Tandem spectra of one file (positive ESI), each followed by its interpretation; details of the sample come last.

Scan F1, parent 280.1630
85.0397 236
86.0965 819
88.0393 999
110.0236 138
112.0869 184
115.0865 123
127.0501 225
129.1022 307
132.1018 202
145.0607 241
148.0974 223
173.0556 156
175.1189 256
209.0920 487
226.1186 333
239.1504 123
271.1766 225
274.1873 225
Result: By mass alone: 148.0974 C6H14NO3+, 145.0607 C5H9N2O3+, 132.1018 C6H14NO2+, 129.1022 C6H13N2O+, 127.0501 C5H7N2O2+, 115.0865 C5H11N2O+, 112.0869 C5H10N3+, 88.0393 C3H6NO2+, 86.0965 C5H12N+, 85.0397 C3H5N2O+.

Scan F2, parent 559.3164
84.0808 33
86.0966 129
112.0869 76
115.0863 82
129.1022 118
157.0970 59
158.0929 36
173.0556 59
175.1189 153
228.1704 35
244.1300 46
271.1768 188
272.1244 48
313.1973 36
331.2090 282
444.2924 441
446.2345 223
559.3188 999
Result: By mass alone: 173.0556 C6H9N2O4+, 157.0970 C7H13N2O2+, 129.1022 C6H13N2O+, 115.0863 C5H11N2O+, 112.0869 C5H10N3+, 86.0966 C5H12N+, 84.0808 C5H10N+. Tentative formulas, best first: C26H47N4O7S+ 0.10.

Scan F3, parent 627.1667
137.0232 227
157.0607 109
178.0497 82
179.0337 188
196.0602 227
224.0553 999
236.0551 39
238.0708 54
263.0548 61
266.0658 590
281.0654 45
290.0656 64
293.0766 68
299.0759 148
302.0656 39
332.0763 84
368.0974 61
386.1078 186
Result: [M+H]+ of C26H30N2O16; a weak lead is O=C(NC(COC(=O)C(CO)NC(=O)c1cc(C2OC(CO)C(O)C(O)C2O)cc(O)c1O)C(=O)O)c1cccc(O)c1O or something close to it.
Chance of each structure for C26H30N2O16 [M+H]+: O=C(NC(COC(=O)C(CO)NC(=O)c1cccc(O)c1O)C(=O)O)c1cc(C2OC(CO)C(O)C(O)C2O)cc(O)c1O 0.20 | O=C(NC(COC(=O)C(CO)NC(=O)c1cc(C2OC(CO)C(O)C(O)C2O)cc(O)c1O)C(=O)O)c1cccc(O)c1O 0.12 | none of these 0.68
Peaks: 386.1078 C16H20NO10+ | 368.0974 C16H18NO9+ | 332.0763 C16H14NO7+ | 299.0759 C13H15O8+ | 293.0766 C13H13N2O6+ | 290.0656 C14H12NO6+ | 281.0654 C13H13O7+ | 266.0658 C12H12NO6+ | 263.0548 C13H11O6+ | 238.0708 C11H12NO5+ | 224.0553 C10H10NO5+ | 196.0602 C9H10NO4+ | 179.0337 C9H7O4+ | 178.0497 C9H8NO3+ | 157.0607 C6H9N2O3+ | 137.0232 C7H5O3+

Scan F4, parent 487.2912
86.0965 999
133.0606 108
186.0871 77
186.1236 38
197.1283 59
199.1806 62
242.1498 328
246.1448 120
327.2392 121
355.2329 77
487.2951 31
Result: By mass alone: 86.0965 C5H12N+. Tentative formulas, best first: C26H39N4O5+ 0.19.

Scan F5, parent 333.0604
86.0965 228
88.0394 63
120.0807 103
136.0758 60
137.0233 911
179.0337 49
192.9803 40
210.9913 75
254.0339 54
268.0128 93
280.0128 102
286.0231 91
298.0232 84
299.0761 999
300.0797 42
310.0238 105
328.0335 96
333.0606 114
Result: By mass alone: 120.0807 C8H10N+, 88.0394 C3H6NO2+, 86.0965 C5H12N+.

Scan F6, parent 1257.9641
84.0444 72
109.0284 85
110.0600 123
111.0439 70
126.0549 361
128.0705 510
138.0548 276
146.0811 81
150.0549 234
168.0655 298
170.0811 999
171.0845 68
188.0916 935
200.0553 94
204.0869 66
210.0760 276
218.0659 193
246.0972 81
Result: By mass alone: 170.0811 C8H12NO3+, 168.0655 C8H10NO3+, 146.0811 C6H12NO3+, 138.0548 C7H8NO2+, 128.0705 C6H10NO2+, 126.0549 C6H8NO2+, 111.0439 C6H7O2+, 110.0600 C6H8NO+, 109.0284 C6H5O2+, 84.0444 C4H6NO+.

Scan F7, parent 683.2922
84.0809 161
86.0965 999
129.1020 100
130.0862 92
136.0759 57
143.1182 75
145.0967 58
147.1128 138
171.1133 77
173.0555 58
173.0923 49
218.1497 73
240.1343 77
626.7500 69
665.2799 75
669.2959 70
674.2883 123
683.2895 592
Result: By mass alone: 173.0555 C6H9N2O4+, 147.1128 C6H15N2O2+, 145.0967 C6H13N2O2+, 143.1182 C7H15N2O+, 136.0759 C8H10NO+, 130.0862 C6H12NO2+, 129.1020 C6H13N2O+, 86.0965 C5H12N+, 84.0809 C5H10N+. Tentative formulas, best first: C34H43N4O11+ 0.14.

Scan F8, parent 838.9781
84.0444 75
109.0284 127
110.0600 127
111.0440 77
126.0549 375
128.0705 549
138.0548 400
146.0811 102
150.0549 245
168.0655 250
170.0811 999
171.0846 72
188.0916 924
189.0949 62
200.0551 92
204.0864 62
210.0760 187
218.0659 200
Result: By mass alone: 170.0811 C8H12NO3+, 168.0655 C8H10NO3+, 146.0811 C6H12NO3+, 138.0548 C7H8NO2+, 128.0705 C6H10NO2+, 126.0549 C6H8NO2+, 111.0440 C6H7O2+, 110.0600 C6H8NO+, 109.0284 C6H5O2+, 84.0444 C4H6NO+.

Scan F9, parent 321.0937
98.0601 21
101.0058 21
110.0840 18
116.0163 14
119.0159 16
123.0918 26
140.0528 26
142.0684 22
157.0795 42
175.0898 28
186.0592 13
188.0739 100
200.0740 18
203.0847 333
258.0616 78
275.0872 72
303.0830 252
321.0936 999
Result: Best ion formula, uncertain: C12H21N2O4S2+.
Peaks: 321.0936 precursor | 303.0830 C12H19N2O3S2+ loss of H2O | 275.0872 C11H19N2O2S2+ loss of CH2O2 | 258.0616 C11H16NO2S2+ loss of CH5NO2 | 203.0847 C8H15N2O2S+ loss of C4H6O2S | 200.0740 C9H14NO2S+ loss of C3H7NO2S | 188.0739 C8H14NO2S+ loss of C4H7NO2S | 175.0898 C7H15N2OS+ loss of C5H6O3S | 157.0795 C7H13N2S+ loss of C5H8O4S | 142.0684 C7H12NS+ loss of C5H9NO4S | 140.0528 C7H10NS+ loss of C5H11NO4S | 123.0918 C7H11N2+ loss of C5H10O4S2 | 119.0159 C4H7O2S+ | 116.0163 C4H6NOS+ | 101.0058 C4H5OS+ | 98.0601 C5H8NO+

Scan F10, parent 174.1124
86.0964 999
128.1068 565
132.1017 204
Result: [M+H]+ of C8H15NO3; a weak lead is N-acetyl-l-leucine, CC(=O)NC(CC(C)C)C(=O)O or something close to it.
Chance of each structure for C8H15NO3 [M+H]+: N-acetyl-l-leucine, CC(=O)NC(CC(C)C)C(=O)O 0.63 | N-Acetyl-allo-isoleucine, CCC(C)C(NC(C)=O)C(=O)O 0.06 | N-acetyl-d-norleucine, CCCCC(NC(C)=O)C(=O)O 0.06 | none of these 0.25
Peaks: 132.1017 C6H14NO2+ loss of C2H2O | 128.1068 C7H14NO+ loss of CH2O2 | 86.0964 C5H12N+ loss of C3H4O3

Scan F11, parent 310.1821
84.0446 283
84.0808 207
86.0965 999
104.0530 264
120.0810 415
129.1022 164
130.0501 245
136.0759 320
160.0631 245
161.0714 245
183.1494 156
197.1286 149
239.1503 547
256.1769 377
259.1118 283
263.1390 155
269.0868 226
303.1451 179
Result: By mass alone: 136.0759 C8H10NO+, 120.0810 C8H10N+, 86.0965 C5H12N+, 84.0808 C5H10N+, 84.0446 C4H6NO+.

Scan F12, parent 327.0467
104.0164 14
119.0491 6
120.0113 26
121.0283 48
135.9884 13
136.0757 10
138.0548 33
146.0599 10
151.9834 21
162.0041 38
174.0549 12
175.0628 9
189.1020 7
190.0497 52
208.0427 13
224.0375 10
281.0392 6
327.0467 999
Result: Ion C13H15N2O4S2+, likely [M+H]+ of C13H14N2O4S2; structure open.
Peaks: 327.0467 precursor | 224.0375 C10H10NO3S+ loss of C3H5NOS | 208.0427 C10H10NO2S+ loss of C3H5NO2S | 190.0497 C10H8NO3+ loss of C3H7NOS2 | 189.1020 C11H13N2O+ loss of C2H2O3S2 | 175.0628 C10H9NO2+• | 174.0549 C10H8NO2+ loss of C3H7NO2S2 | 162.0041 C5H8NOS2+ loss of C8H7NO3 | 151.9834 C3H6NO2S2+ loss of C10H9NO2 | 146.0599 C9H8NO+ loss of C4H7NO3S2 | 138.0548 C7H8NO2+ loss of C6H7NO2S2 | 136.0757 C8H10NO+ loss of C5H5NO3S2 | 135.9884 C3H6NOS2+ loss of C10H9NO3 | 121.0283 C7H5O2+ | 120.0113 C3H6NO2S+ | 119.0491 C8H7O+ | 104.0164 C3H6NOS+

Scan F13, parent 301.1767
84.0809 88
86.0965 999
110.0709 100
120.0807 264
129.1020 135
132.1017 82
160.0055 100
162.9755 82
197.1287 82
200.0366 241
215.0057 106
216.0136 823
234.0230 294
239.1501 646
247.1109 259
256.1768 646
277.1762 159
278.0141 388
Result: By mass alone: 132.1017 C6H14NO2+, 129.1020 C6H13N2O+, 120.0807 C8H10N+, 110.0709 C5H8N3+, 86.0965 C5H12N+, 84.0809 C5H10N+.

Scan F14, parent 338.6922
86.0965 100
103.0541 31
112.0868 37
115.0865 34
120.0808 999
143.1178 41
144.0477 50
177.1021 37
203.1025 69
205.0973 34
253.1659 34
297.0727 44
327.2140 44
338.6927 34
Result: By mass alone: 120.0808 C8H10N+, 86.0965 C5H12N+.

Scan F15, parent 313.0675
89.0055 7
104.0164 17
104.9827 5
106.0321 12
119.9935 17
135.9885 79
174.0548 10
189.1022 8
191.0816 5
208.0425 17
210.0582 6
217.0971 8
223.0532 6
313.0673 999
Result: Ion C13H17N2O3S2+, likely [M+H]+ of C13H16N2O3S2; structure open.
Peaks: 313.0673 precursor | 223.0532 C10H11N2O2S+ loss of C3H6OS | 217.0971 C12H13N2O2+ loss of CH4OS2 | 210.0582 C10H12NO2S+ loss of C3H5NOS | 208.0425 C10H10NO2S+ loss of C3H7NOS | 191.0816 C10H11N2O2+ loss of C3H6OS2 | 189.1022 C11H13N2O+ loss of C2H4O2S2 | 174.0548 C10H8NO2+ loss of C3H9NOS2 | 135.9885 C3H6NOS2+ loss of C10H11NO2 | 119.9935 C3H6NS2+ loss of C10H11NO3 | 106.0321 C3H8NOS+ | 104.9827 C3H5S2+ | 104.0164 C3H6NOS+ | 89.0055 C3H5OS+

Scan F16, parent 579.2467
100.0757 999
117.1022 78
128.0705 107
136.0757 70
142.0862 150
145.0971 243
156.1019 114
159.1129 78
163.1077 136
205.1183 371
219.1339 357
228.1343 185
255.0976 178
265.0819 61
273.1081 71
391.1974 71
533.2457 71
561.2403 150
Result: By mass alone: 163.1077 C6H15N2O3+, 159.1129 C7H15N2O2+, 156.1019 C8H14NO2+, 145.0971 C6H13N2O2+, 142.0862 C7H12NO2+, 136.0757 C8H10NO+, 128.0705 C6H10NO2+, 117.1022 C5H13N2O+, 100.0757 C5H10NO+.

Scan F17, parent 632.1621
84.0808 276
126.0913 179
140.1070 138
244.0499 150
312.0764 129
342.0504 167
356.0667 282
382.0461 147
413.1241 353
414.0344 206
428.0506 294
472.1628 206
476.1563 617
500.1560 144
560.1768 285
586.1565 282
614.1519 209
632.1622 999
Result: Mass differences fit H2O to 614.1519, CH2O2 to 586.1565. By mass alone: 140.1070 C8H14NO+, 126.0913 C7H12NO+, 84.0808 C5H10N+.

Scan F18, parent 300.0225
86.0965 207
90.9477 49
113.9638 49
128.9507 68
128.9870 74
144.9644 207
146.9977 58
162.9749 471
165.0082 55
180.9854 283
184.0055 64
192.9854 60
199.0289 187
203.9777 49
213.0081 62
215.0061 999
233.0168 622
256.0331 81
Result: By mass alone: 86.0965 C5H12N+.

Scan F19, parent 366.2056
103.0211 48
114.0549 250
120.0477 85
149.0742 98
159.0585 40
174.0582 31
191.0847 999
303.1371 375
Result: Tentative formulas, best first: C15H32N3O5S+ 0.77. If right, neutral C15H31N3O5S, [M+H]+. Under C15H32N3O5S+: main product ions: 303.1371 C13H23N2O4S+, 149.0742 C5H13N2OS+, 120.0477 C4H10NOS+, 114.0549 C5H8NO2+, 103.0211 C4H7OS+.

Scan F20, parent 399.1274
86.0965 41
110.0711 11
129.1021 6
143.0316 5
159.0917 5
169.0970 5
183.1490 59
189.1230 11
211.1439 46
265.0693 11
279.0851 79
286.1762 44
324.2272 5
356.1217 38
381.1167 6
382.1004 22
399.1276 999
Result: Likely Riboflavin, Cc1cc2nc3c(=O)[nH]c(=O)nc-3n(CC(O)C(O)C(O)CO)c2cc1C (C17H20N4O6, [M+Na]+).
Chance of each structure for C17H20N4O6 [M+Na]+: Riboflavin, Cc1cc2nc3c(=O)[nH]c(=O)nc-3n(CC(O)C(O)C(O)CO)c2cc1C 0.88 | Cc1cc(CC(O)C(O)C(O)CO)c2nc3[nH]c(=O)[nH]c(=O)c3nc2c1C 0.04 | none of these 0.08
Peaks: 399.1276 precursor | 382.1004 C17H17N3NaO6+ loss of NH3 | 381.1167 C17H18N4NaO5+ loss of H2O | 356.1217 C16H19N3NaO5+ loss of HNCO | 265.0693 C12H10N4NaO2+ loss of C5H10O4 | 169.0970 C8H13N2O2+ | 159.0917 C10H11N2+ | 143.0316 C4H8NaO4+ | 129.1021 C6H13N2O+ | 110.0711 C5H8N3+ | 86.0965 C5H12N+

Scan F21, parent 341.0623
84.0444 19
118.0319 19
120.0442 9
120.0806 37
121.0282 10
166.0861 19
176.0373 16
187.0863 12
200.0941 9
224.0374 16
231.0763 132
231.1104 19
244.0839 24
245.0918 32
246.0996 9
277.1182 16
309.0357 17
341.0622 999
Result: Best ion formula, uncertain: C14H17N2O4S2+.
Peaks: 341.0622 precursor | 309.0357 C13H13N2O3S2+ loss of CH4O | 277.1182 C14H17N2O4+ loss of S2 | 245.0918 C13H13N2O3+ loss of CH4OS2 | 244.0839 C13H12N2O3+• | 231.0763 C12H11N2O3+ loss of C2H6OS2 | 224.0374 C10H10NO3S+ loss of C4H7NOS | 187.0863 C11H11N2O+ loss of C3H6O3S2 | 176.0373 C6H10NO3S+ loss of C8H7NOS | 166.0861 C9H12NO2+ loss of C5H5NO2S2 | 121.0282 C7H5O2+ | 120.0806 C8H10N+ | 120.0442 C7H6NO+ | 118.0319 C4H8NOS+ | 84.0444 C4H6NO+

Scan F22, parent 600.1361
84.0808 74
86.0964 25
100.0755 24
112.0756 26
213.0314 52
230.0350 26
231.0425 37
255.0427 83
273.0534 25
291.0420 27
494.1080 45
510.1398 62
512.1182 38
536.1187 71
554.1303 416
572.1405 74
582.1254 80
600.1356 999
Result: Mass differences fit H2O to 582.1254, CO to 572.1405, CH2O2 to 554.1303, CH2O2 + H2O to 536.1187. By mass alone: 112.0756 C6H10NO+, 100.0755 C5H10NO+, 86.0964 C5H12N+, 84.0808 C5H10N+.

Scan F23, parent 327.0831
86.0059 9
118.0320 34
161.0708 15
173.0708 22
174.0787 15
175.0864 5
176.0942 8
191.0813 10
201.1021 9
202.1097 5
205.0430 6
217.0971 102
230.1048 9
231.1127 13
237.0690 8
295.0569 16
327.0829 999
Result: Reads as calcium adduct ion (CaC10H20N2O6Na+).

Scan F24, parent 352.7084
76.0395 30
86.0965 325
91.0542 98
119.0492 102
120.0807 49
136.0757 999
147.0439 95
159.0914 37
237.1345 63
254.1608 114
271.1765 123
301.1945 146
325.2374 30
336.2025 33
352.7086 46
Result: By mass alone: 136.0757 C8H10NO+, 91.0542 C7H7+, 86.0965 C5H12N+.

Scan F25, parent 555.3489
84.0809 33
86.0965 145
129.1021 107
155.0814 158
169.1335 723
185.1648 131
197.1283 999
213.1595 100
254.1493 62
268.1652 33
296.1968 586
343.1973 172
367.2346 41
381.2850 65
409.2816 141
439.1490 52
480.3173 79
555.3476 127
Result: By mass alone: 169.1335 C9H17N2O+, 155.0814 C7H11N2O2+, 129.1021 C6H13N2O+, 86.0965 C5H12N+.
